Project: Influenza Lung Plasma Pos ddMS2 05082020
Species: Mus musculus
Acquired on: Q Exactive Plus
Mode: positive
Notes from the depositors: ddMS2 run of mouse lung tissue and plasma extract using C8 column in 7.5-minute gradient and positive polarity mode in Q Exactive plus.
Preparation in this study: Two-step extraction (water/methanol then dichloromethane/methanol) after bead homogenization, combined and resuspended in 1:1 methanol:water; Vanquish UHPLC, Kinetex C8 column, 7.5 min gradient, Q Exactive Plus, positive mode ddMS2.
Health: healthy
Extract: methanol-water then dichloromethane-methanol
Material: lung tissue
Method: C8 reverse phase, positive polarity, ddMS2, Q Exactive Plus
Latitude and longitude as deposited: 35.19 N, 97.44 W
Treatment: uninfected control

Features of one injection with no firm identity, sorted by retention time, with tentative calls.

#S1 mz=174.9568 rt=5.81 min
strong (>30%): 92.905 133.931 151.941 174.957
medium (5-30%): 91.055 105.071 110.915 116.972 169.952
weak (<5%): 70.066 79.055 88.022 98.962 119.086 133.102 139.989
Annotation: Reads as inorganic or metal-containing ion. (p = 0.80)

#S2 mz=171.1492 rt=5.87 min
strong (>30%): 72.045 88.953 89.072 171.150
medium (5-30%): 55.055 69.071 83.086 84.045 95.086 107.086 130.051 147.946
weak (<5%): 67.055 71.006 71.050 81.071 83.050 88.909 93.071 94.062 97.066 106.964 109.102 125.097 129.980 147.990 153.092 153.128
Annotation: Peaks explained: 89.072 C3H9N2O+, 84.045 C4H6NO+, 83.086 C6H11+, 72.045 C3H6NO+. Tentatively 3-Cyclohexyl-1,1-dimethylurea, CN(C)C(=O)NC1CCCCC1 (C9H18N2O, [M+H]+). (p = 0.54).
Ranked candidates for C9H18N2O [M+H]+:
- 3-Cyclohexyl-1,1-dimethylurea, CN(C)C(=O)NC1CCCCC1: 0.54
- something else: 0.46

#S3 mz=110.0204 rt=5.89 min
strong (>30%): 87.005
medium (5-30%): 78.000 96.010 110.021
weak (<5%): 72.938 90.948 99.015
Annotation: Probably not a sample metabolite as such: magnesium adduct ion, MgC2H4N3O+. A better scan would help confirm this. (p = 0.90)

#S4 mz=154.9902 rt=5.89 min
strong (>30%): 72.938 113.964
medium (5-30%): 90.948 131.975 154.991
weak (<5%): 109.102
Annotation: Reads as inorganic or metal-containing ion. (p = 0.80)

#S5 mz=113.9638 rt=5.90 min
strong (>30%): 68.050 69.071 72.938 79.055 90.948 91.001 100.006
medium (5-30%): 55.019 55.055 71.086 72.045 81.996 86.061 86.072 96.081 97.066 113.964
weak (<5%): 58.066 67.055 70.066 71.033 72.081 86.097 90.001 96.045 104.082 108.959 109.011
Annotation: Probably not a sample metabolite as such: iron adduct ion, FeC2H4NO+. A better scan would help confirm this. (p = 0.95)

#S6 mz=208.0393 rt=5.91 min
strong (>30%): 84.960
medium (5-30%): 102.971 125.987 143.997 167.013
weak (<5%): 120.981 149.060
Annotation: Probably not a sample metabolite as such: calcium adduct ion, CaC7H10N3O2+. (p = 0.80)

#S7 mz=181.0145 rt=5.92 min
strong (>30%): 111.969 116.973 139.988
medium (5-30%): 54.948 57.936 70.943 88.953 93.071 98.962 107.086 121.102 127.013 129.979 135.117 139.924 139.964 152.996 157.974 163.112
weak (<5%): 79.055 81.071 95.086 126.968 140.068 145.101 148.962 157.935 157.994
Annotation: Reads as inorganic or metal-containing ion. (p = 0.80)

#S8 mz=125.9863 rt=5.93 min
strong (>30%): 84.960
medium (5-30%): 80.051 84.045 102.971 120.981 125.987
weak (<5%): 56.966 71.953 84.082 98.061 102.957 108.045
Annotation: Probably not a sample metabolite as such: calcium adduct ion, CaC3H4NO2+. (p = 0.65)

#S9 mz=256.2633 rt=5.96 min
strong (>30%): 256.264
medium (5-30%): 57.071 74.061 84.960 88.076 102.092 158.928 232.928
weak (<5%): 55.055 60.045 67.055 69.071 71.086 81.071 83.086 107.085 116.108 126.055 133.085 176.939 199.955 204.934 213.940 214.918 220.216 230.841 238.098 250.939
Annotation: Tentatively Palmitamide, CCCCCCCCCCCCCCCC(N)=O or a related isomer (C16H33NO, [M+H]+). Class: Fatty Acyls. (p = 0.66).
Ranked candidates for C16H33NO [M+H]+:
- Palmitamide, CCCCCCCCCCCCCCCC(N)=O: 0.66
- something else: 0.34

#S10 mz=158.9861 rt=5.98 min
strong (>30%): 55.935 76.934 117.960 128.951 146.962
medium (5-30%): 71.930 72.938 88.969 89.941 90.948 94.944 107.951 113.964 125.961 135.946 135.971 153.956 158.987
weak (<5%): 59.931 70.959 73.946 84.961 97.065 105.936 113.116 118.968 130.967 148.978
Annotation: Reads as inorganic or metal-containing ion. (p = 0.80)

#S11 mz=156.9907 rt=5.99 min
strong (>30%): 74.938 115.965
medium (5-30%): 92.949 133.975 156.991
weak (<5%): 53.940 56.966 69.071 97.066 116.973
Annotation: Reads as inorganic or metal-containing ion. (p = 0.80)

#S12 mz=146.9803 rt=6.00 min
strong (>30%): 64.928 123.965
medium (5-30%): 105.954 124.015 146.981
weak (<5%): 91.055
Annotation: Reads as inorganic or metal-containing ion. A better scan would help confirm this. (p = 0.71)

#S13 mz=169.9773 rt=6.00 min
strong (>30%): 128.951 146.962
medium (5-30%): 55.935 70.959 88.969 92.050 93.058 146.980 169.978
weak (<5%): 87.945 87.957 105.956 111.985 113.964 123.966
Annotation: Reads as inorganic or metal-containing ion. (p = 0.80)

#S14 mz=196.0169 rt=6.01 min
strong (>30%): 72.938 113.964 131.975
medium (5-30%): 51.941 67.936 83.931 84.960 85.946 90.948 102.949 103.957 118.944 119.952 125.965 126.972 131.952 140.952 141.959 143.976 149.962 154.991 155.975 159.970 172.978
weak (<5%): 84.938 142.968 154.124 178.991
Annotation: Reads as inorganic or metal-containing ion. (p = 0.80)

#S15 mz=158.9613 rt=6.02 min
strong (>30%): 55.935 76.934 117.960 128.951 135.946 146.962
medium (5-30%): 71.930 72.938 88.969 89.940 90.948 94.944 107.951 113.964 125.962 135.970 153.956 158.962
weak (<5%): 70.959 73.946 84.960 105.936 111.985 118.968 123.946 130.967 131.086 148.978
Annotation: Reads as inorganic or metal-containing ion. (p = 0.80)

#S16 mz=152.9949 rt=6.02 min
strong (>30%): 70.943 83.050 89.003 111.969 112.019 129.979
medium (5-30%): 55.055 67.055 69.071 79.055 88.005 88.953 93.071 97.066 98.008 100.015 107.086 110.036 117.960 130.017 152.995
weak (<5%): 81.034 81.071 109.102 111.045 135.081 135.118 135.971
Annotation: Reads as inorganic or metal-containing ion. A better scan would help confirm this. (p = 0.78)

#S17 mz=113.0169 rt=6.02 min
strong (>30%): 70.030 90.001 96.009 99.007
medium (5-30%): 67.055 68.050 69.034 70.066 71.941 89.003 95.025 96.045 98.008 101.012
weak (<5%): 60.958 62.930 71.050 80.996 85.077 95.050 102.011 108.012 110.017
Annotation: Formula: undetermined. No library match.

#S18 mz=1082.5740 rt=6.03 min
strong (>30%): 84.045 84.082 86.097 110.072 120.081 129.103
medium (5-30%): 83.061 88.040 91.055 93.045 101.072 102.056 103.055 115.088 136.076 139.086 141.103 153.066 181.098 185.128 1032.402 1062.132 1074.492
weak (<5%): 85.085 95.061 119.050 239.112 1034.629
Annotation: Low-mass fragments fit 120.081 C8H10N+, 110.072 C5H8N3+, 84.082 C5H10N+. Commonly read as 120.081 (phenylalanine immonium), 110.072 (histidine immonium), 84.082 (lysine or pipecolate immonium), though other structures fit. Formula: undetermined. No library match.

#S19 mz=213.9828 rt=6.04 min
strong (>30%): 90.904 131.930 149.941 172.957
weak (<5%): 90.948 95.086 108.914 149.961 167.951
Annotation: Reads as inorganic or metal-containing ion. (p = 0.80)
